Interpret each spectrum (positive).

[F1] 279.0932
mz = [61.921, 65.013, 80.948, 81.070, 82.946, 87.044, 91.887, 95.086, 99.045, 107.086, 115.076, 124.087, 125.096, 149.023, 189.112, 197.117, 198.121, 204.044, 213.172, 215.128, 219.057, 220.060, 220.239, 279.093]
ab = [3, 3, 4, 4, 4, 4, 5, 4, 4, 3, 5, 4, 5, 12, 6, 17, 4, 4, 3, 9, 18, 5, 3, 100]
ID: The ion is C18H16OP+. This scan alone may not settle the call. Observed at 174 s.

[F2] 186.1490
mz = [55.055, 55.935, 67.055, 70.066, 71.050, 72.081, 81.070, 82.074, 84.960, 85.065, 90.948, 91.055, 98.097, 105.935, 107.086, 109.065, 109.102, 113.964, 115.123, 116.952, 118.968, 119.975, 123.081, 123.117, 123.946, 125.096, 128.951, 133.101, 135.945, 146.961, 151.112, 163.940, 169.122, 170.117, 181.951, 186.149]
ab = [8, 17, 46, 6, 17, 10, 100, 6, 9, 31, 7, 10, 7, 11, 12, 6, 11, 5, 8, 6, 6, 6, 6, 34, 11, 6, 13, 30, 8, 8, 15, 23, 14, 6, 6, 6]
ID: Likely formula C10H16O2 ([M+NH4]+, ion C10H20NO2+). Estimated probability 0.80. Observed at 178 s.
Fragment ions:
m/z 55.055 C4H7+ (loss of C6H13NO2)
m/z 67.055 C5H7+ (loss of C5H13NO2)
m/z 71.050 C4H7O+ (loss of C6H13NO)
m/z 81.070 C6H9+ (loss of C4H11NO2)
m/z 85.065 C5H9O+ (loss of C5H11NO)
m/z 91.055 C7H7+ (loss of C3H13NO2)
m/z 107.086 C8H11+ (loss of C2H9NO2)
m/z 109.065 C7H9O+ (loss of C3H11NO)
m/z 109.102 C8H13+ (loss of C2H7NO2)
m/z 123.081 C8H11O+ (loss of C2H9NO)
m/z 123.117 C9H15+ (loss of CH5NO2)
m/z 125.096 C8H13O+ (loss of C2H7NO)
m/z 133.101 C10H13+ (loss of 2 H2O + NH3)
m/z 151.112 C10H15O+ (loss of H2O + NH3)
m/z 169.122 C10H17O2+ (loss of NH3)
m/z 170.117 C9H16NO2+ (loss of CH4)
m/z 186.149 C10H20NO2+ (precursor)

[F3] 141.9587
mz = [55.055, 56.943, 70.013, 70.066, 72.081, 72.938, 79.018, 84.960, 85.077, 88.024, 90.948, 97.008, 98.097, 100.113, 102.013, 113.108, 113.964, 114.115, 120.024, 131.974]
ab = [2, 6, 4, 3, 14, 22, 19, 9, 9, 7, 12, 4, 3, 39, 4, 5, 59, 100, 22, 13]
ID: Reads as iron adduct ion (FeC3H4NO2+). This scan alone may not settle the call. Estimated probability 0.95. Observed at 177 s.

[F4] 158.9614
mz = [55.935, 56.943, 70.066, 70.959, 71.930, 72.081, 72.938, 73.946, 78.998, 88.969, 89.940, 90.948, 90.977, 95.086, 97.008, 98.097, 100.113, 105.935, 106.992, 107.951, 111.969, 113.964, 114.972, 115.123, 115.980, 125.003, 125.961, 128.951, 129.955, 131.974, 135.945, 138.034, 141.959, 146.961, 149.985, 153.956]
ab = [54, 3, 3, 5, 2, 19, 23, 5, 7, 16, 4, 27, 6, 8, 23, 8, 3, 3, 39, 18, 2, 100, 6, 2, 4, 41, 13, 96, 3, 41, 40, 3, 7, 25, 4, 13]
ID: Reads as inorganic or metal-containing ion. Estimated probability 0.80. Observed at 178 s.

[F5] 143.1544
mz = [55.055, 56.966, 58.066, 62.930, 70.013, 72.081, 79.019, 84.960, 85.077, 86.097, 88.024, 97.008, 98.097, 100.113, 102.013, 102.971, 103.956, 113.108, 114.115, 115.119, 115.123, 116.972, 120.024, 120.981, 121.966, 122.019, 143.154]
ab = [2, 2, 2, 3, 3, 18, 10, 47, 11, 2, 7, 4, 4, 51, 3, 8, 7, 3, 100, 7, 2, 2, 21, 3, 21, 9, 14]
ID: Likely formula C8H18N2 ([M+H]+, ion C8H19N2+). Estimated probability 0.74. Observed at 174 s.
Fragment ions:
m/z 72.081 C4H10N+ (loss of C4H9N)
m/z 85.077 C4H9N2+ (loss of C4H10)
m/z 98.097 C6H12N+ (loss of C2H7N)
m/z 100.113 C6H14N+ (loss of C2H5N)
m/z 143.154 C8H19N2+ (precursor)

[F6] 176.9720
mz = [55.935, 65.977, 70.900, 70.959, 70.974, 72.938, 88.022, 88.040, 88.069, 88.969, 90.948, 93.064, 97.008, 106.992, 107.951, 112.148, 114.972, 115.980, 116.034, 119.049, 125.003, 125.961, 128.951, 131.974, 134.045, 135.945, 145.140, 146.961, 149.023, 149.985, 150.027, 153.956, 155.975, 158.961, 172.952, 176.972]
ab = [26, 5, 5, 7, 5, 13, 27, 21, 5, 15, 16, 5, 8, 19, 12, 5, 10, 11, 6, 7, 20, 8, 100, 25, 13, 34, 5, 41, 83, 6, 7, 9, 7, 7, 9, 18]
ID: Reads as inorganic or metal-containing ion. Estimated probability 0.80. Observed at 173 s.

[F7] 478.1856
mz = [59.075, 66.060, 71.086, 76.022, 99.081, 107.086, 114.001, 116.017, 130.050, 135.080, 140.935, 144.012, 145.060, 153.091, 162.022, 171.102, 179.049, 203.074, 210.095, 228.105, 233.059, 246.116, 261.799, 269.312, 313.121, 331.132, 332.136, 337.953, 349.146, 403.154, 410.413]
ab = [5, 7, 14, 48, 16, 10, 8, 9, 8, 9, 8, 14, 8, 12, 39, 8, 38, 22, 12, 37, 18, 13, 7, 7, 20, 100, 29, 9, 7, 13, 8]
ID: Likely formula C19H31N3O9S ([M+H]+, ion C19H32N3O9S+). Likely class: Carboxylic acids and derivatives. Estimated probability 0.96. Observed at 175 s.
Structure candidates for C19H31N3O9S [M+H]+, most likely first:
CCCCCC(=O)C(CC(=O)O)SCC(NC(=O)CCC(N)C(=O)O)C(=O)NCC(=O)O (in silico): 5%
NC(CCC(=O)NC(CSC1CC(=O)OC1CCCCCO)C(=O)NCC(=O)O)C(=O)O (in silico): 4%
CCCCCC(=O)CC(SCC(NC(=O)CCC(N)C(=O)O)C(=O)NCC(=O)O)C(=O)O (in silico): 3%
none of these: 88%
Fragment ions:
m/z 71.086 C5H11+
m/z 76.022 C2H6NS+
m/z 99.081 C6H11O+
m/z 107.086 C8H11+
m/z 114.001 C4H4NOS+
m/z 116.017 C4H6NOS+
m/z 130.050 C5H8NO3+
m/z 135.080 C9H11O+
m/z 144.012 C5H6NO2S+
m/z 145.060 C5H9N2O3+
m/z 153.091 C9H13O2+
m/z 162.022 C5H8NO3S+
m/z 171.102 C9H15O3+
m/z 210.095 C11H16NOS+
m/z 228.105 C11H18NO2S+
m/z 246.116 C11H20NO3S+
m/z 403.154 C17H27N2O7S+ (loss of C2H5NO2)

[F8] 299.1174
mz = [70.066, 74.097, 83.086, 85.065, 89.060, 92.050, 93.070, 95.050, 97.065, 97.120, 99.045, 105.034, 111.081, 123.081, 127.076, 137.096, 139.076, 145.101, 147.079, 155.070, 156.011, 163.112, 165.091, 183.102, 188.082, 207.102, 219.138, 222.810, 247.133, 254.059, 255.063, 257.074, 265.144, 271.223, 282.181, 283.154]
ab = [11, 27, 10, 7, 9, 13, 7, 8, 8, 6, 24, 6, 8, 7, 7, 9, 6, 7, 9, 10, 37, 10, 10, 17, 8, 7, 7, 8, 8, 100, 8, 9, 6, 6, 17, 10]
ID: Losses from the precursor: C2H7N to 254.059. Small ions: 163.112 C11H15O+, 155.070 C8H11O3+, 145.101 C11H13+, 137.096 C9H13O+, 127.076 C7H11O2+, 123.081 C8H11O+, 111.081 C7H11O+, 99.045 C5H7O2+, 97.065 C6H9O+, 95.050 C6H7O+, 93.070 C7H9+, 92.050 C6H6N+, 89.060 C4H9O2+, 85.065 C5H9O+, 83.086 C6H11+, 74.097 C4H12N+. Candidate ion formulas, none certain: C12H19N4O3S+ (75% of fragment height). Observed at 178 s.

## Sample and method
Sample origin: Homo sapiens
Mass spectrometer: Q Exactive
Study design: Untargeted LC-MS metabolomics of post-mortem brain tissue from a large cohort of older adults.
Material: brain tissue
Study: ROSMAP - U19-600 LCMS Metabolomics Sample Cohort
